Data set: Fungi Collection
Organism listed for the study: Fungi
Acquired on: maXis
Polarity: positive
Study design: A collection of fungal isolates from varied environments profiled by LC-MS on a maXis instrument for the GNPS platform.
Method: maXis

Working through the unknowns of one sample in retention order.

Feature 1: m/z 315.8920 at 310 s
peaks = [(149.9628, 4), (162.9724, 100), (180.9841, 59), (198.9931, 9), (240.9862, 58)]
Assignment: Likely inorganic or metal-containing ion. Estimated probability 0.80.

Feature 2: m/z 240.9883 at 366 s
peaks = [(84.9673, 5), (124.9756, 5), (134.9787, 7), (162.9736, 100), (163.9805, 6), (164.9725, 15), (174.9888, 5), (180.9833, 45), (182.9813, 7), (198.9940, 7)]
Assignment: Likely inorganic or metal-containing ion. Estimated probability 0.80.

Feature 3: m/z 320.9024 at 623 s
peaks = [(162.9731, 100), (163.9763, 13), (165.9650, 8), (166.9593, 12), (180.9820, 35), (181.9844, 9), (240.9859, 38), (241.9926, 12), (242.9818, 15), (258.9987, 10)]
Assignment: Likely inorganic or metal-containing ion. A better scan would help confirm this. Estimated probability 0.77.
